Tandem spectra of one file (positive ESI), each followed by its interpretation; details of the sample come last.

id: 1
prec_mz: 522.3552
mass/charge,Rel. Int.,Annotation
184.0727,1.00,C5H15NO4P+
125.0004,0.16,C2H6O4P+
86.0956,0.13,C5H12N+
98.9825,0.12,
185.0774,0.07,
194.1183,0.06,C11H16NO2+
159.1253,0.06,
352.2397,0.06,
99.0544,0.06,
97.0650,0.05,C6H9O+
385.1833,0.05,
520.4959,0.05,
71.0714,0.05,
136.0367,0.05,
Assignment: Best ion formula, uncertain: C26H53NO7P+. The call may need more than this one scan. It comes off at 19.1 min.

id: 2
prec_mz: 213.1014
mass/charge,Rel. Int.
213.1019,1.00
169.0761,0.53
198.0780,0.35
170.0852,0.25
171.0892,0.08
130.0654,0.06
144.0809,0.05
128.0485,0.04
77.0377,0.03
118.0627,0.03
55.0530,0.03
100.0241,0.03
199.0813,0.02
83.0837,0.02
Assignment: Best ion formula, uncertain: C13H13N2O+. The call may need more than this one scan. It comes off at 26.4 min.

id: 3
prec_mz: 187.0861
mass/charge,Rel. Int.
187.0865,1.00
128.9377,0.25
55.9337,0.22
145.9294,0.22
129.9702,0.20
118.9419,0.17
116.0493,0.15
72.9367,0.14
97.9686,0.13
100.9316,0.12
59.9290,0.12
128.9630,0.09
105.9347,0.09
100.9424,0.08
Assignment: Fragments with one fitting formula: 116.0493 C8H6N+. No confident formula. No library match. It comes off at 27.5 min.

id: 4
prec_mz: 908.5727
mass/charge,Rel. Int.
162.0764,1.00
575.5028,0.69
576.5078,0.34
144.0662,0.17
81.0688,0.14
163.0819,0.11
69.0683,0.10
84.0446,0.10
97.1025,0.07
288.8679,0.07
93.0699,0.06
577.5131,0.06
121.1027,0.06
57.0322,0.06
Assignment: Fragments with one fitting formula: 144.0662 C6H10NO3+, 93.0699 C7H9+, 84.0446 C4H6NO+. No confident formula. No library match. It comes off at 18.9 min.

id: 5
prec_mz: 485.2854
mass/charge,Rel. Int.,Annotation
313.2740,1.00,C19H37O3+ (C3H9O6P lost)
98.9843,0.40,H4O4P+
314.2769,0.18,
155.0105,0.10,C3H8O5P+
57.0327,0.08,C3H5O+
239.2361,0.07,C16H31O+
81.0702,0.07,C6H9+
55.0534,0.06,C4H7+
57.0709,0.06,C4H9+
57.0864,0.05,
85.0995,0.04,
95.0855,0.04,
71.0831,0.04,
315.2824,0.04,
Assignment: Probably LPG 16:0, C22H45O9P, as [M+H]+. It comes off at 18.8 min.

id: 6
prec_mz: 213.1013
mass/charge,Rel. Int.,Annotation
213.1019,1.00,precursor
169.0757,0.83,C11H9N2+ (C2H4O lost)
170.0835,0.49,C11H10N2+•
198.0779,0.48,
144.0814,0.17,C10H10N+ (C3H3NO lost)
155.0614,0.13,C10H7N2+ (C3H6O lost)
129.0547,0.09,
115.0527,0.08,
144.0683,0.07,
170.1165,0.06,
93.0697,0.05,C7H9+ (C6H4N2O lost)
170.0574,0.05,
103.0563,0.05,
130.0652,0.05,C9H8N+ (C4H5NO lost)
Assignment: Likely Harmine, COc1ccc2c(c1)[nH]c1c(C)nccc12 (C13H12N2O, [M+H]+). Class: Harmala alkaloids. It comes off at 24.3 min.
Possible structures for C13H12N2O [M+H]+ (probability): Harmine, COc1ccc2c(c1)[nH]c1c(C)nccc12 0.86 | none of these 0.14

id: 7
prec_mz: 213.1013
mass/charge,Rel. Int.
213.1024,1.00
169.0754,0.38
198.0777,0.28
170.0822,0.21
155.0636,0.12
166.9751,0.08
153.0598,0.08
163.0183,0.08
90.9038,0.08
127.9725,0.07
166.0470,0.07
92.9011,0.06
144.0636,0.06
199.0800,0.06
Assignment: Tentatively Harmine, COc1ccc2c(c1)[nH]c1c(C)nccc12 (C13H12N2O, [M+H]+). It comes off at 27.7 min.

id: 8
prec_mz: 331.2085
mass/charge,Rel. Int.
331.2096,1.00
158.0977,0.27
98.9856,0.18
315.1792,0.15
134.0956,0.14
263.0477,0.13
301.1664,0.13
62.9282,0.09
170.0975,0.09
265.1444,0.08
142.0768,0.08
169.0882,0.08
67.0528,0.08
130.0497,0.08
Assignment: Fragments with one fitting formula: 130.0497 C5H8NO3+. No confident formula. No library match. It comes off at 26.4 min.

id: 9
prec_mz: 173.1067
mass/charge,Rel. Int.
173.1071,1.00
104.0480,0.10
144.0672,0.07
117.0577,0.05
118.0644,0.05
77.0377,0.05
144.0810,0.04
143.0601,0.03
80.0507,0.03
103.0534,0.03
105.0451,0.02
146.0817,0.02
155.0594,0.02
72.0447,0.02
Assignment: Ion formula C11H13N2+; adduct and structure open. It comes off at 22.7 min.

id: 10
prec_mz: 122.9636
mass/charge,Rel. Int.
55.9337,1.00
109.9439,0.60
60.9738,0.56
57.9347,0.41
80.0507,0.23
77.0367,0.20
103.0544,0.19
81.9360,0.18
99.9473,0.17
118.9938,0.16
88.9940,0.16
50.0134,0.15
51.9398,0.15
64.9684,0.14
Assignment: Likely inorganic or metal-containing ion. It comes off at 27.8 min.

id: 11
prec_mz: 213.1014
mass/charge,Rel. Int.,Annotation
213.1021,1.00,precursor
169.0761,0.60,C11H9N2+ (C2H4O lost)
198.0782,0.37,C12H10N2O+•
170.0830,0.34,
144.0803,0.17,C10H10N+ (C3H3NO lost)
171.0861,0.06,
142.0670,0.05,
95.0855,0.05,
199.0823,0.05,
127.1099,0.04,
145.0816,0.04,
153.0440,0.04,
181.0953,0.04,
89.9392,0.04,
Assignment: C13H13N2O+; most likely C13H12N2O as [M+H]+. No structure assigned. A better scan would help confirm this. It comes off at 25.6 min.
Possible structures for C13H12N2O [M+H]+ (probability): Harmine, COc1ccc2c(c1)[nH]c1c(C)nccc12 0.27 | 6-Methoxyharman, COc1ccc2[nH]c3c(C)nccc3c2c1 0.14 | none of these 0.59

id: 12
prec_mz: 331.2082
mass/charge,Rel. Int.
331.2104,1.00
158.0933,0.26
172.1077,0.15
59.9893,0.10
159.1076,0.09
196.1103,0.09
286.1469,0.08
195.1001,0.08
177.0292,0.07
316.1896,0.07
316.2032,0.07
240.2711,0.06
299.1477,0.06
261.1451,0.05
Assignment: Fragments with one fitting formula: 172.1077 C7H14N3O2+. No confident formula. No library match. It comes off at 25.8 min.

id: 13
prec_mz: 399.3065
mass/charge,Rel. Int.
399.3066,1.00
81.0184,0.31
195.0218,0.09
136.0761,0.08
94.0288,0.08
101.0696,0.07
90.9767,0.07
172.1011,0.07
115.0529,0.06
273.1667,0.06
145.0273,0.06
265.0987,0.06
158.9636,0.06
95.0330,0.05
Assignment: Fragments with one fitting formula: 136.0761 C8H10NO+, 94.0288 C5H4NO+. Often a marker: 136.0761 (tyrosine immonium); isomers are possible. No confident formula. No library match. It comes off at 24.7 min.

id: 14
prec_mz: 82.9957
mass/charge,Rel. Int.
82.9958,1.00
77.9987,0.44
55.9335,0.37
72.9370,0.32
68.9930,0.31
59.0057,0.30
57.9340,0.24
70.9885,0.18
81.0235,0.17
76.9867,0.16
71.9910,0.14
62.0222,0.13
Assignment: Likely inorganic or metal-containing ion. A better scan would help confirm this. It comes off at 27.4 min.

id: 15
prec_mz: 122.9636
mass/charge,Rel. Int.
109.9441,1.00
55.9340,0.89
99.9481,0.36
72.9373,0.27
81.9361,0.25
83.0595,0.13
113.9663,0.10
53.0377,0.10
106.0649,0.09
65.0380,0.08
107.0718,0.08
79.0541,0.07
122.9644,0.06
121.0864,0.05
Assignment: Likely inorganic or metal-containing ion. It comes off at 27.4 min.

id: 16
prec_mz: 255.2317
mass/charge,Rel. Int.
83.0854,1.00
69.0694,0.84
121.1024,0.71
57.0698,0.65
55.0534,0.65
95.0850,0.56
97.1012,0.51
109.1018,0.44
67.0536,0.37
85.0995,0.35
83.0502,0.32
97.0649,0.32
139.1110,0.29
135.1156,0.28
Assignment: Fragments with one fitting formula: 109.1018 C8H13+, 97.1012 C7H13+, 97.0649 C6H9O+, 95.0850 C7H11+, 83.0854 C6H11+, 69.0694 C5H9+, 67.0536 C5H7+, 57.0698 C4H9+. No confident formula. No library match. It comes off at 18.8 min.

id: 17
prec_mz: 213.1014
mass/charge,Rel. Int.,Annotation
213.1025,1.00,precursor
169.0756,0.34,C11H9N2+ (C2H4O lost)
170.0831,0.21,C11H10N2+•
198.0784,0.15,C12H10N2O+•
144.0790,0.06,
129.0567,0.04,C9H7N+•
118.0653,0.04,C8H8N+ (C5H5NO lost)
199.0815,0.04,
142.0652,0.03,C10H8N+ (C3H5NO lost)
144.0690,0.03,
197.9923,0.03,
130.0640,0.03,
88.0732,0.03,
94.0607,0.02,
Assignment: C13H13N2O+; most likely C13H12N2O as [M+H]+. No structure assigned. A better scan would help confirm this. It comes off at 23.0 min.
Possible structures for C13H12N2O [M+H]+ (probability): Harmine, COc1ccc2c(c1)[nH]c1c(C)nccc12 0.35 | 6-Methoxyharman, COc1ccc2[nH]c3c(C)nccc3c2c1 0.07 | 7-methoxy-1-methyl-2H-pyrido[3,4-b]indole, COc1ccc2c3cc[nH]c(C)c-3nc2c1 0.05 | none of these 0.53

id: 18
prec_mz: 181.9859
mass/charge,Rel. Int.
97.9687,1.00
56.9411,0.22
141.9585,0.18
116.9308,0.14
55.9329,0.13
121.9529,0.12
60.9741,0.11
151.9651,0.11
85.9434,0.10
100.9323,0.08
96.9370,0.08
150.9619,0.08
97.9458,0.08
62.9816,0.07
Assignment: Likely inorganic or metal-containing ion. It comes off at 28.7 min.

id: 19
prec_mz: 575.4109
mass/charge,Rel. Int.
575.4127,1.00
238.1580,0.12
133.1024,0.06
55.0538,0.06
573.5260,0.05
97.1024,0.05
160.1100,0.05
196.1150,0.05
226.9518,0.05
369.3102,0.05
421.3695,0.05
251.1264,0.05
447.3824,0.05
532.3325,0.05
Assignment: Fragments with one fitting formula: 55.0538 C4H7+. No confident formula. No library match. It comes off at 23.9 min.

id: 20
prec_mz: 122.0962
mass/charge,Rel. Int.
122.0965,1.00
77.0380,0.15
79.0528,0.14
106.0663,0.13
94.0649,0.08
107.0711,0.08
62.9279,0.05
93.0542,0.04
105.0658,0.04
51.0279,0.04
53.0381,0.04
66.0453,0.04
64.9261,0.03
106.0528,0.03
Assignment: Ion formula C8H12N+; adduct and structure open. A better scan would help confirm this. It comes off at 27.0 min.

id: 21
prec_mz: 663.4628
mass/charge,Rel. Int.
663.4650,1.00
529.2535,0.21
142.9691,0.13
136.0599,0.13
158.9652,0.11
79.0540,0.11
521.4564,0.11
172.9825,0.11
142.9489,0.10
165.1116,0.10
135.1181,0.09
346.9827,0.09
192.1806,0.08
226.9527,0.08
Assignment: Fragments with one fitting formula: 79.0540 C6H7+. No confident formula. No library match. It comes off at 18.8 min.

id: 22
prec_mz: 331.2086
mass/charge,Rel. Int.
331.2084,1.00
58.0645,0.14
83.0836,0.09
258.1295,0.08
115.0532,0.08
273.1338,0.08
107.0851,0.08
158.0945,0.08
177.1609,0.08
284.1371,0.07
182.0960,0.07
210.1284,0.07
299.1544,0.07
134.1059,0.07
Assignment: Fragments with one fitting formula: 107.0851 C8H11+, 58.0645 C3H8N+. No confident formula. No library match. It comes off at 24.4 min.

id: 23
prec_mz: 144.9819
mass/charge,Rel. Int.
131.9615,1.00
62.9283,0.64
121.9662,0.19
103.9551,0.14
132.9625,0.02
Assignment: Likely inorganic or metal-containing ion. It comes off at 27.0 min.

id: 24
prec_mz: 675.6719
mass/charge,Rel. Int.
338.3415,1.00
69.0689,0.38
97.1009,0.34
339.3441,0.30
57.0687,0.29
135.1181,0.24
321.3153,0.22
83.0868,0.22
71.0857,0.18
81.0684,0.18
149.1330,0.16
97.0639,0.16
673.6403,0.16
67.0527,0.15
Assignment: The ion at 338.3415 would be the monomer if this is a proton-bound dimer. Fragments with one fitting formula: 149.1330 C11H17+, 97.1009 C7H13+, 71.0857 C5H11+. No confident formula. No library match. It comes off at 22.2 min.

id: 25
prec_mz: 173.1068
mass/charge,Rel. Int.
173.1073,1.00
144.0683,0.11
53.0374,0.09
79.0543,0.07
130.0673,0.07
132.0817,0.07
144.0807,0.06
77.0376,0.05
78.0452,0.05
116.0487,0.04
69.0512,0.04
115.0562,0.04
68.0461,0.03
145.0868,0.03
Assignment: Best ion formula, uncertain: C11H13N2+. It comes off at 24.9 min.

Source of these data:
Sample origin: Pseudomonas aeruginosa
Acquired on: timsTOF Pro
Sample: medium: LB medium; strain: isolate F2224; extract: methanol; method: reversed-phase C18 LC-MS, ESI positive, timsTOF Pro; material: bacterial cell pellet; time: grown to OD600 about 2
Study: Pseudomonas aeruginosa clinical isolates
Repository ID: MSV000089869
